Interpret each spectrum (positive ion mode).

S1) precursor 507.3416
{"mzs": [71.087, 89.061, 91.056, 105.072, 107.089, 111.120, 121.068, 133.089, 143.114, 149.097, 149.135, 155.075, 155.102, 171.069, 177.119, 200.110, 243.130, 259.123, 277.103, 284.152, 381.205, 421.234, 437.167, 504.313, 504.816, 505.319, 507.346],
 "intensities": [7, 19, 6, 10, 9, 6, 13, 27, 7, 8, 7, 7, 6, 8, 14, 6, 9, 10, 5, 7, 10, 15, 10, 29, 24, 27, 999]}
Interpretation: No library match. No confident formula. By mass alone: 149.135 C11H17+, 89.061 C4H9O2+, 71.087 C5H11+. Observed at 7.1 min.

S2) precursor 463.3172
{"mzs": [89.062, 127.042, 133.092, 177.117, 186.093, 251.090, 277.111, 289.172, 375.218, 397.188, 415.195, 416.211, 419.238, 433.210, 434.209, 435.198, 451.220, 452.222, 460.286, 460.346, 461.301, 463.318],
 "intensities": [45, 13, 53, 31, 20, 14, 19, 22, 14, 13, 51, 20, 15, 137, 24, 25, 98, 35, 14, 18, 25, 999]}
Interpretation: Tentative composition C24H44N2NaO5+. This ion alone may not settle the call. Observed at 7.2 min.

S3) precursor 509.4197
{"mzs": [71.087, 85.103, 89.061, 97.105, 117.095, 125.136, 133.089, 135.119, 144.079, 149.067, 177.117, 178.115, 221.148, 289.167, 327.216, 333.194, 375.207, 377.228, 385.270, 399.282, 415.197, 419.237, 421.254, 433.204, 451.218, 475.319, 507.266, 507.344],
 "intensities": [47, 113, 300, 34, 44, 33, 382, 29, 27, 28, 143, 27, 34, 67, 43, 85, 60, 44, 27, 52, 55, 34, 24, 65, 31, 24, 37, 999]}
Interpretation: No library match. No confident formula. By mass alone: 89.061 C4H9O2+, 85.103 C6H13+. Observed at 7.3 min.

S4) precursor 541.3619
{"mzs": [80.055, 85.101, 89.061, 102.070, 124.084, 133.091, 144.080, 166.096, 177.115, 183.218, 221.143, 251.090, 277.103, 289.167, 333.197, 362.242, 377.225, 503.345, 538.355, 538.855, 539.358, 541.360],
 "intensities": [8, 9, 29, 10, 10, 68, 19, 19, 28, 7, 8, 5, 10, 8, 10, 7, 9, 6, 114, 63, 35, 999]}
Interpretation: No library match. No confident formula. By mass alone: 89.061 C4H9O2+, 85.101 C6H13+. Observed at 7.3 min.

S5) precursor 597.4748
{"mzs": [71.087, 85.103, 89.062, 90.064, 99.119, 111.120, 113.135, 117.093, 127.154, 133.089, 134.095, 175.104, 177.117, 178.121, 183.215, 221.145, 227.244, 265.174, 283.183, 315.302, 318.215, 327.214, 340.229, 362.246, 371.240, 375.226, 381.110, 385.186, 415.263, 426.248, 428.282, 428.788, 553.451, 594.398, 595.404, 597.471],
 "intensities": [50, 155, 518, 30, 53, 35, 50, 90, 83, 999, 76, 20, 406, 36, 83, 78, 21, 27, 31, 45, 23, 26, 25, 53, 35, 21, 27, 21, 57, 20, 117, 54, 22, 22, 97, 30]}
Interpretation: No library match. No confident formula. By mass alone: 117.093 C6H13O2+, 89.062 C4H9O2+. Observed at 7.3 min.

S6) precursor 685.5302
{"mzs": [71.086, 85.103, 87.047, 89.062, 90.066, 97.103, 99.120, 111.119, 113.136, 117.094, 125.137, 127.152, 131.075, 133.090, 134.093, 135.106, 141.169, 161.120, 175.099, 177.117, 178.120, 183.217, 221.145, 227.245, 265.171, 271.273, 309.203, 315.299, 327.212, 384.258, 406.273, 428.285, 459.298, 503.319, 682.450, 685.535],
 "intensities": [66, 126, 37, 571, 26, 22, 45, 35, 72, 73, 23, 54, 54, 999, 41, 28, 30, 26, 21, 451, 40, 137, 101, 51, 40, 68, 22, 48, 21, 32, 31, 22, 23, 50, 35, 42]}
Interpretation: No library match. No confident formula. By mass alone: 85.103 C6H13+, 71.086 C5H11+. Observed at 7.4 min.

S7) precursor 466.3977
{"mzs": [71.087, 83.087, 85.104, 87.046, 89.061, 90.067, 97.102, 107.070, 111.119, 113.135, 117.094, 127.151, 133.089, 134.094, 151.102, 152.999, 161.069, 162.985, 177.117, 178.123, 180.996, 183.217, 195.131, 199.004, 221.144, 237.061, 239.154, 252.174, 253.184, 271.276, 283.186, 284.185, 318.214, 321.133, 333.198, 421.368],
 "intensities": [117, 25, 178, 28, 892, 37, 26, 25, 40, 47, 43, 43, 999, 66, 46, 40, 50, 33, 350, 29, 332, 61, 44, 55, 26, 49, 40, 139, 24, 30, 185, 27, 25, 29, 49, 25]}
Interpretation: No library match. No confident formula. By mass alone: 89.061 C4H9O2+, 71.087 C5H11+. Observed at 7.5 min.

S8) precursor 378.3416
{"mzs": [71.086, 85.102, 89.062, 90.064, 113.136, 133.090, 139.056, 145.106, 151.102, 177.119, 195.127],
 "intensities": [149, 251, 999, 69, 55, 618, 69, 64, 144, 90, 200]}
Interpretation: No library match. No confident formula. By mass alone: 85.102 C6H13+, 71.086 C5H11+. Observed at 7.5 min.

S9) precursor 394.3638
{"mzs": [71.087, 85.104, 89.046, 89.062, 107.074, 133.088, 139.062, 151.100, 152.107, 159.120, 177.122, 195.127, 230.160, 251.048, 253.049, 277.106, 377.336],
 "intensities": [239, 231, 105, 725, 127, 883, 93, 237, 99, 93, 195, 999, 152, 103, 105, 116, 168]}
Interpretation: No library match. No confident formula. Neutral losses: NH3 to 377.336. By mass alone: 89.062 C4H9O2+, 71.087 C5H11+. Observed at 7.6 min.

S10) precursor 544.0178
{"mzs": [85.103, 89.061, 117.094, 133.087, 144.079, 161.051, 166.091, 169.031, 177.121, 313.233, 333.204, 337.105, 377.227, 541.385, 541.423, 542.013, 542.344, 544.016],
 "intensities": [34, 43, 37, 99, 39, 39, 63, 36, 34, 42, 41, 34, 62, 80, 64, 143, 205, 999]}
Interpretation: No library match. No confident formula. By mass alone: 89.061 C4H9O2+, 85.103 C6H13+. Observed at 8.2 min.

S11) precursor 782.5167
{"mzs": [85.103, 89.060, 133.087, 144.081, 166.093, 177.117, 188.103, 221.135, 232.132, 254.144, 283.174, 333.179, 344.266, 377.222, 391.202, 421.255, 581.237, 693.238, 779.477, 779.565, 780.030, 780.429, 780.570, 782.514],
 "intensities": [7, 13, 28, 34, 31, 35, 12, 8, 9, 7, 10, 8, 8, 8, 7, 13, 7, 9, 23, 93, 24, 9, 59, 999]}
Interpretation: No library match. No confident formula. By mass alone: 89.060 C4H9O2+, 85.103 C6H13+. Observed at 8.3 min.

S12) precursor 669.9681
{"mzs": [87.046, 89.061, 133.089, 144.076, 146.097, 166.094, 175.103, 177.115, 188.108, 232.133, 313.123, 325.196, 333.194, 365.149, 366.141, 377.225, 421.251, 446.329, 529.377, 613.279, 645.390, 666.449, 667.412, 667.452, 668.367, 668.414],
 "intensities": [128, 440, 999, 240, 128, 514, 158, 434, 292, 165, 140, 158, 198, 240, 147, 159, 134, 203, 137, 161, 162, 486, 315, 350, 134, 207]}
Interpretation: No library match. No confident formula. By mass alone: 89.061 C4H9O2+, 87.046 C4H7O2+. Observed at 8.4 min.

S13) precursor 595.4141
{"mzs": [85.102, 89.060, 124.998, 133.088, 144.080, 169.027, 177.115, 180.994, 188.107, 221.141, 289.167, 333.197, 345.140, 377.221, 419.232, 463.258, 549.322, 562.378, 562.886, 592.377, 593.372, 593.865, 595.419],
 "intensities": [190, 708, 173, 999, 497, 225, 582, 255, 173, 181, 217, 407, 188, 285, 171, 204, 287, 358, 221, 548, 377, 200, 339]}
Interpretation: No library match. No confident formula. By mass alone: 89.060 C4H9O2+, 85.102 C6H13+. Observed at 8.4 min.

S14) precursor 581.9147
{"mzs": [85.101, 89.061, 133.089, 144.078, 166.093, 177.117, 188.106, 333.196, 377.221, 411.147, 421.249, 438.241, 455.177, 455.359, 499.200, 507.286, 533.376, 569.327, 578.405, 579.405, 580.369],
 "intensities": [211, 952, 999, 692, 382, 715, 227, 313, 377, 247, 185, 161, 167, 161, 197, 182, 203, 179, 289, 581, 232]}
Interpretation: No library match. No confident formula. By mass alone: 89.061 C4H9O2+, 85.101 C6H13+. Observed at 8.5 min.

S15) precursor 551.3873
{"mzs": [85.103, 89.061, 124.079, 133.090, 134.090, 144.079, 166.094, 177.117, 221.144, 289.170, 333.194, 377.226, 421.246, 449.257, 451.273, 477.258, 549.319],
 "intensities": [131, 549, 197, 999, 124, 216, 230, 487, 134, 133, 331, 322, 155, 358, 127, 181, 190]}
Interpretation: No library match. No confident formula. By mass alone: 89.061 C4H9O2+, 85.103 C6H13+. Observed at 8.5 min.

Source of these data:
Sample origin: Homo sapiens
MS platform: maXis
Preparation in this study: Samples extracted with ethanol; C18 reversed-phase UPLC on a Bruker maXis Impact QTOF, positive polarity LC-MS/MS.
Material: skin swab
Clinical group: healthy late preterm infant
Method: C18 RP-UPLC maXis Impact positive mode
